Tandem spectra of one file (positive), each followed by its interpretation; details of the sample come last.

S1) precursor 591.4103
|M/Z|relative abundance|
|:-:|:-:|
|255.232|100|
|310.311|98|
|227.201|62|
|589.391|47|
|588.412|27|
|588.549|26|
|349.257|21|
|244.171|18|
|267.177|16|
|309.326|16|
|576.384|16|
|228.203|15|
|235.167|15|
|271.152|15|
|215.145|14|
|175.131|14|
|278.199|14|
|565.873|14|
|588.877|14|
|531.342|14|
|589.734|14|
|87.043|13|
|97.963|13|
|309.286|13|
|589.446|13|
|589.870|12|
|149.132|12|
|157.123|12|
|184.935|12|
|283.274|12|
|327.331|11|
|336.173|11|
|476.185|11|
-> Fragments with one fitting formula: 149.132 C11H17+, 87.043 C4H7O2+. RT 541 s.

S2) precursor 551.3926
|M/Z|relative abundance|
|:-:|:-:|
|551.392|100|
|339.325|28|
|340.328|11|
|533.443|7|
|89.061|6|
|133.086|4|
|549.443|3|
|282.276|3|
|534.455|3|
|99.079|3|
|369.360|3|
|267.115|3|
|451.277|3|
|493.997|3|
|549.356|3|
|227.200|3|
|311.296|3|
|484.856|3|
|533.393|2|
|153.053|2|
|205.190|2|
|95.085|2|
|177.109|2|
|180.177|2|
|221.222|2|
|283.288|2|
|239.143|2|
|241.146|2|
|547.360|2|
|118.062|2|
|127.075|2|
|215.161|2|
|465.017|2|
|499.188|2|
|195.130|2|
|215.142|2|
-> Fragments with one fitting formula: 133.086 C6H13O3+, 95.085 C7H11+, 89.061 C4H9O2+. RT 520 s.

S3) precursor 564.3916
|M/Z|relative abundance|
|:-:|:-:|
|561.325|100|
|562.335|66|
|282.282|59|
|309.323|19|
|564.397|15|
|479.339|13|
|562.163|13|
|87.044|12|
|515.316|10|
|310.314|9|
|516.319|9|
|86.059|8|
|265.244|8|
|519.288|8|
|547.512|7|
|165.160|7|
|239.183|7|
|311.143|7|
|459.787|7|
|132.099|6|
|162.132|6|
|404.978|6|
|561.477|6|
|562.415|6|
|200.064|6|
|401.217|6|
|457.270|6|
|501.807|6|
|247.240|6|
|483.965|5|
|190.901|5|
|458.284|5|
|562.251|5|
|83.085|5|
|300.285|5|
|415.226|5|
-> Fragments with one fitting formula: 87.044 C4H7O2+, 86.059 C4H8NO+. RT 603 s.

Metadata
Sample origin: Homo sapiens
Mass spectrometer: maXis
Study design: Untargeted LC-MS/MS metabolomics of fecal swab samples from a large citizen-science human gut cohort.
Sample: extract: 90% ethanol, resuspended in 50% methanol; clinical group: healthy; material: feces
Study: AmericanGut3K dataset
Repository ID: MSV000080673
